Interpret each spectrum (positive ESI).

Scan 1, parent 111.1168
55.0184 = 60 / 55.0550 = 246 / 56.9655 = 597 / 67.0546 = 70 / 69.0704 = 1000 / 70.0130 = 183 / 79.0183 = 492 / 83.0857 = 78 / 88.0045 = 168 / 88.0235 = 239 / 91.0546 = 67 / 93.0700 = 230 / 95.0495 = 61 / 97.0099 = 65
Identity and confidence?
Precursor loses C3H6 to 69.0704, C4H8 to 55.0550. The ion is C8H15+. This scan alone may not settle the call. Eluted at 55 s.

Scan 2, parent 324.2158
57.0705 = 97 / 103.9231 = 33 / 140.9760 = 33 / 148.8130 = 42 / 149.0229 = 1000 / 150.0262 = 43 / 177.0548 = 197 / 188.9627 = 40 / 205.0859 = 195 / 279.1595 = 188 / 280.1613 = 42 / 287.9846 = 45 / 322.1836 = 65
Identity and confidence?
Precursor loses C2H7N to 279.1595. Main product ions: 177.0548 C10H9O3+, 149.0229 C8H5O3+. Likely Dipentyl phthalate, CCCCCOC(=O)c1ccccc1C(=O)OCCCCC or a close isomer (C18H26O4, [M+NH4]+). Class: Benzene and substituted derivatives. Confidence 0.86. Eluted at 61 s.
Possible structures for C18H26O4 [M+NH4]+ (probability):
  Dipentyl phthalate, CCCCCOC(=O)c1ccccc1C(=O)OCCCCC (0.30)
  Decyl hydrogen phthalate, CCCCCCCCCCOC(=O)c1ccccc1C(=O)O (0.03)
  not listed (0.67)

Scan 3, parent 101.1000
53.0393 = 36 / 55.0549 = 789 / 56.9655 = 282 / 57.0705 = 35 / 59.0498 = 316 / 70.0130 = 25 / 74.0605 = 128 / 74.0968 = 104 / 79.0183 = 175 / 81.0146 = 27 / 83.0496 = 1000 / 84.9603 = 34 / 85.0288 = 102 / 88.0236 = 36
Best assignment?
Unknown. Eluted at 49 s.

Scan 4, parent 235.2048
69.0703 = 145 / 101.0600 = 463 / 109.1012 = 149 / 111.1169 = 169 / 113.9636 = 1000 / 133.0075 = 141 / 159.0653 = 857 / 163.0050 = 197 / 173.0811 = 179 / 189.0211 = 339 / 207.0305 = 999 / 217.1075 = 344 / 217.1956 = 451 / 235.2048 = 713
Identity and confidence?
Precursor loses H2O to 217.1956. Main product ions: 217.1956 C16H25+, 111.1169 C8H15+, 109.1012 C8H13+, 69.0703 C5H9+. Best ion formula, uncertain: C16H27O+. Much of the strong signal is not assigned to this ion. Eluted at 51 s.

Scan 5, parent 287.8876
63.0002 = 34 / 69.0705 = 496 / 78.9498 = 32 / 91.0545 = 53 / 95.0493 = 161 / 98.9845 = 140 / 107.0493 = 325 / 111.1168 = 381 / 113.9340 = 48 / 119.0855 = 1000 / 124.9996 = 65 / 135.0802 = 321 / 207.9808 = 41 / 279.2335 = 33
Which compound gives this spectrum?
Fragments with one fitting formula: 69.0705 C5H9+. Eluted at 37 s.

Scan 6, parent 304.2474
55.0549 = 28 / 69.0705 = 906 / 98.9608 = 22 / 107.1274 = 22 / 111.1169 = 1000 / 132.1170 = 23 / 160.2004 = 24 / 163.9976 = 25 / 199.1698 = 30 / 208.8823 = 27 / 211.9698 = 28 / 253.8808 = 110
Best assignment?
Fragments: 111.1169 C8H15+, 69.0705 C5H9+. Likely 2,2,4-Trimethyl-1,3-pentadienol diisobutyrate, CC(C)C(=O)OCC(C)(C)C(OC(=O)C(C)C)C(C)C or a close isomer (C16H30O4, [M+NH4]+). Class: Carboxylic acids and derivatives. Confidence 0.81. Eluted at 61 s.
Possible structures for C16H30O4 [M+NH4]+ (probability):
  2,2,4-Trimethyl-1,3-pentadienol diisobutyrate, CC(C)C(=O)OCC(C)(C)C(OC(=O)C(C)C)C(C)C (0.45)
  not listed (0.55)

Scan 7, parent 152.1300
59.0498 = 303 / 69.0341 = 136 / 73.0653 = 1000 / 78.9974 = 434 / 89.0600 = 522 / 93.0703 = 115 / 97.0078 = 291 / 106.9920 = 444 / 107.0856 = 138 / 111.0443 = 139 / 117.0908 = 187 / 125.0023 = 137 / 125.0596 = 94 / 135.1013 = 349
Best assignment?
Fragments with one fitting formula: 107.0856 C8H11+, 93.0703 C7H9+. Eluted at 62 s.

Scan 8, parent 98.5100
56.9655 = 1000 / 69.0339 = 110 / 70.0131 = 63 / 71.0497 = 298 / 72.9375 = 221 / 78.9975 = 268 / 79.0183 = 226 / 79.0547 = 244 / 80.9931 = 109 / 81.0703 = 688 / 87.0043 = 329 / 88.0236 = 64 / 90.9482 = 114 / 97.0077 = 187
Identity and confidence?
Unassigned. Eluted at 40 s.

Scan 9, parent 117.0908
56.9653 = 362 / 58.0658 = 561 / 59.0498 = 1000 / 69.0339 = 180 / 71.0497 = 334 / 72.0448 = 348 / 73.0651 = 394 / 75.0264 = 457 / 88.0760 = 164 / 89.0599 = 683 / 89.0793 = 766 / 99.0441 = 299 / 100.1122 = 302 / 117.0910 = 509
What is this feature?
Precursor loses C2H4 to 89.0599, C2H6O to 71.0497. Best ion formula, uncertain: C6H13O2+. Much of the strong signal is not assigned to this ion. Eluted at 58 s.

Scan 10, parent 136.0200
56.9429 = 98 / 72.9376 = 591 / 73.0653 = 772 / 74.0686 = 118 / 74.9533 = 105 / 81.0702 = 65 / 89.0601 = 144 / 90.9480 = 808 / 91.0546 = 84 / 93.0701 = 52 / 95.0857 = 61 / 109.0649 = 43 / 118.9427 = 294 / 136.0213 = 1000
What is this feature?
Not annotated. Eluted at 60 s.

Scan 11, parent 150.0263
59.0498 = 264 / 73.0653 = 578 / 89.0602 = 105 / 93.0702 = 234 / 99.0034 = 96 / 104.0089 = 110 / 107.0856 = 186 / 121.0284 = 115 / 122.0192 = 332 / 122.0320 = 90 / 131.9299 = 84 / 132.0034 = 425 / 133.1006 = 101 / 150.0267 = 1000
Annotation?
Precursor loses CO to 122.0320. Best ion formula, uncertain: C8H5O3+. The selected precursor is its M+1 isotope peak. Eluted at 33 s.

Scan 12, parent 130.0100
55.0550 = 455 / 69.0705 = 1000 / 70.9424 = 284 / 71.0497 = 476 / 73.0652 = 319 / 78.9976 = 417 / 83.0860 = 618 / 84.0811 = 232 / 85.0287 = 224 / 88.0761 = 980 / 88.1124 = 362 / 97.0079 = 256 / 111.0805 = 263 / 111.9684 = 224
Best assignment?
Fragments with one fitting formula: 85.0287 C4H5O2+. Eluted at 61 s.

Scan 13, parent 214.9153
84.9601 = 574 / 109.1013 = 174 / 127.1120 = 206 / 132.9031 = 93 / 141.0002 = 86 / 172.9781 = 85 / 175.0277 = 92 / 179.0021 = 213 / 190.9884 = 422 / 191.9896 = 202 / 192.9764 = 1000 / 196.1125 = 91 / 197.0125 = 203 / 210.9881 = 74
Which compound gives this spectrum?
Unassigned. Eluted at 67 s.

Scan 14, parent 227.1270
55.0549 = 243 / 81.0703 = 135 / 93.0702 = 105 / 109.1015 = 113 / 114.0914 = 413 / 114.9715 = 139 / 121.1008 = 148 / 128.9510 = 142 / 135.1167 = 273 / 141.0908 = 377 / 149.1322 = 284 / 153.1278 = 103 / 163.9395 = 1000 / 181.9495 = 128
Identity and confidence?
Precursor loses C2H2O3 to 153.1278, C6H10O4 to 81.0703. Main product ions: 149.1322 C11H17+, 141.0908 C8H13O2+. Likely formula C12H18O4 ([M+H]+, ion C12H19O4+). Confidence 0.87. Eluted at 46 s.
Possible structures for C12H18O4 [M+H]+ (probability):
  1,3-Butyleneglycol dimethacrylate, C=C(C)C(=O)OCCC(C)OC(=O)C(=C)C (0.07)
  Butane-1,4-diyl bis(2-methylprop-2-enoate), C=C(C)C(=O)OCCCCOC(=O)C(=C)C (0.07)
  not listed (0.86)

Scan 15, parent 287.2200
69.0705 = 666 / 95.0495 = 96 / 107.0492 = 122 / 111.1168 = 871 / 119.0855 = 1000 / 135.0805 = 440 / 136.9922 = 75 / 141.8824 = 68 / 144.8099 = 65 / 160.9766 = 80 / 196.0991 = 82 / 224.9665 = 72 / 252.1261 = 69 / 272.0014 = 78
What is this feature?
Fragments: 135.0805 C9H11O+, 119.0855 C9H11+, 111.1168 C8H15+, 107.0492 C7H7O+, 95.0495 C6H7O+, 69.0705 C5H9+. Likely 2,2,4-Trimethyl-1,3-pentadienol diisobutyrate, CC(C)C(=O)OCC(C)(C)C(OC(=O)C(C)C)C(C)C (C16H30O4, [M+H]+). Confidence 0.78. Eluted at 59 s.
Possible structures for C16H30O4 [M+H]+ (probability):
  2,2,4-Trimethyl-1,3-pentadienol diisobutyrate, CC(C)C(=O)OCC(C)(C)C(OC(=O)C(C)C)C(C)C (0.78)
  not listed (0.22)

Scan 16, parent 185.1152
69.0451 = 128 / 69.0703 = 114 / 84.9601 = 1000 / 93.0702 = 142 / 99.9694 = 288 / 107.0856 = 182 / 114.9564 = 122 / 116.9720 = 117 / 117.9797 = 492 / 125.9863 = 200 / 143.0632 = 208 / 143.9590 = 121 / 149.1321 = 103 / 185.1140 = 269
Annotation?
The ion is C10H17O3+. This ion alone may not settle the call. Much of the strong signal is not assigned to this ion. Eluted at 52 s.

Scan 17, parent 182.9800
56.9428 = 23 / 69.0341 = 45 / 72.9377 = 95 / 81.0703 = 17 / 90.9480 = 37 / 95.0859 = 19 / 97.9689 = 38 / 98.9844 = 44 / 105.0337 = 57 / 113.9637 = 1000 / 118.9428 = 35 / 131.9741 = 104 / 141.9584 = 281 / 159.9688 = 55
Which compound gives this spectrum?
Likely inorganic or metal-containing ion. Confidence 0.80. Eluted at 58 s.

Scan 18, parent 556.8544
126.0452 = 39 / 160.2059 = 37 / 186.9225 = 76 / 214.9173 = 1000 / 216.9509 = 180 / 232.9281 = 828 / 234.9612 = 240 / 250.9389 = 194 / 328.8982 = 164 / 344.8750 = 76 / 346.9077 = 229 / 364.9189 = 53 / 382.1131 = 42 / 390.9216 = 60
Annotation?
Likely inorganic or metal-containing ion. Confidence 0.80. Eluted at 68 s.

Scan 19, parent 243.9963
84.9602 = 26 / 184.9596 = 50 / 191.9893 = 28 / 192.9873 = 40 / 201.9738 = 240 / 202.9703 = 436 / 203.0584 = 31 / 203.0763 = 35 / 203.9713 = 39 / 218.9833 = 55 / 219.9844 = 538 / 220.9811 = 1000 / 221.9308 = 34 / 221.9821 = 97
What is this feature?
Likely inorganic or metal-containing ion. Confidence 0.80. Eluted at 67 s.

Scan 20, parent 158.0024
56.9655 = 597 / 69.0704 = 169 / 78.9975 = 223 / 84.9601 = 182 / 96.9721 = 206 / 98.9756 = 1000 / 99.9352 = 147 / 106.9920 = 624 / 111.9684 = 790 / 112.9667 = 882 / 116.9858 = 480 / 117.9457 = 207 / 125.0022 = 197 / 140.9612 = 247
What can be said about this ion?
Likely inorganic or metal-containing ion. Confidence 0.80. Eluted at 67 s.

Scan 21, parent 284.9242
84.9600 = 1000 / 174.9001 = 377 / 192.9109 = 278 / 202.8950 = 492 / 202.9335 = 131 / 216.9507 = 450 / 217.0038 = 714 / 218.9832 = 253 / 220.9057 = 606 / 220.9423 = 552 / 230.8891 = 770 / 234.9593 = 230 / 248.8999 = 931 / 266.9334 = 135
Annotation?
Likely inorganic or metal-containing ion. Confidence 0.80. Eluted at 68 s.

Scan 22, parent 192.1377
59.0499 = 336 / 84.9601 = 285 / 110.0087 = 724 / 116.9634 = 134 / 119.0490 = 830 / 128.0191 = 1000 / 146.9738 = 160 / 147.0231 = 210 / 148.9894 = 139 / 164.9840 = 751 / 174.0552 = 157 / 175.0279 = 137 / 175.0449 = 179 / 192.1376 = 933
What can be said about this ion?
The ion is C12H18NO+. This scan alone may not settle the call. Much of the strong signal is not assigned to this ion. Eluted at 64 s.

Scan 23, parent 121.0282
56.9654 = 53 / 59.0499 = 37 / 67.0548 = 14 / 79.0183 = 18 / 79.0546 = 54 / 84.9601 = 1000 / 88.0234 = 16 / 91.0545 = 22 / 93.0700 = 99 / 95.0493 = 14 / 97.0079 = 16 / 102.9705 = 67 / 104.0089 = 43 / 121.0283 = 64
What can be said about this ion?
Best ion formula, uncertain: C7H5O2+. This scan alone may not settle the call. Much of the strong signal is not assigned to this ion. Eluted at 53 s.

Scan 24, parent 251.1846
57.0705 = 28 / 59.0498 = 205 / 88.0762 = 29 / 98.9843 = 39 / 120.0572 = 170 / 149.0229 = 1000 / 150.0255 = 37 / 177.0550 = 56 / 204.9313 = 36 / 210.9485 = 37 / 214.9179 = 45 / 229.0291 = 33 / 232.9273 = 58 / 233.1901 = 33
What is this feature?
Best ion formula, uncertain: C12H27O5+. The call may need more than this one scan. Much of the strong signal is not assigned to this ion. Eluted at 48 s.

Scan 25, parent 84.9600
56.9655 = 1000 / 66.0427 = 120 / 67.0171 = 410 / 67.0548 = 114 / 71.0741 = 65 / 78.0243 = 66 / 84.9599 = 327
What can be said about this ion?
Precursor loses CO to 56.9655. Eluted at 60 s.

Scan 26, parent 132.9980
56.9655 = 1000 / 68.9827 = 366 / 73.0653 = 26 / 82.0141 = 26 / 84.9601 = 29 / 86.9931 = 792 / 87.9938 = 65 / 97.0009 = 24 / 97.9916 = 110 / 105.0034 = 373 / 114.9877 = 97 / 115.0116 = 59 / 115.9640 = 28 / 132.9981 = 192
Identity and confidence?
Likely magnesium adduct ion: MgC2H5O5+. Confidence 0.71. Eluted at 68 s.

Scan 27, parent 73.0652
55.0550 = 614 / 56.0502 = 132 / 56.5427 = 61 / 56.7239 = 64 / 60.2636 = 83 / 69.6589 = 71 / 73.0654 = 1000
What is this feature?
Precursor loses H2O to 55.0550. Likely formula C4H8O ([M+H]+, ion C4H9O+). Class: Organooxygen compounds. Confidence 0.95. Eluted at 45 s.
Possible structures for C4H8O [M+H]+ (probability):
  2-methylpropanal, CC(C)C=O (0.08)
  Butanone, CCC(C)=O (0.08)
  Butanal, CCCC=O (0.08)
  not listed (0.76)

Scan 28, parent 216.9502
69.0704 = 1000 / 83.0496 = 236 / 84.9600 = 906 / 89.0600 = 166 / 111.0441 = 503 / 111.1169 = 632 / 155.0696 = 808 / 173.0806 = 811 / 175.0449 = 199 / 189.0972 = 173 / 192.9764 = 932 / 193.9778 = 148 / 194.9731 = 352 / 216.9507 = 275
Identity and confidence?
Unassigned. Eluted at 65 s.

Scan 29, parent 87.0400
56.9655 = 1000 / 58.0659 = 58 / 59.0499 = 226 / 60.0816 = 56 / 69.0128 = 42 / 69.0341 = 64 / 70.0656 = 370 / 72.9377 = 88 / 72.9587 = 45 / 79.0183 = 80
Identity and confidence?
Not annotated. Eluted at 51 s.

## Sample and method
The study covers: Bacteria, Fungi
Instrument: Q Exactive Plus
Run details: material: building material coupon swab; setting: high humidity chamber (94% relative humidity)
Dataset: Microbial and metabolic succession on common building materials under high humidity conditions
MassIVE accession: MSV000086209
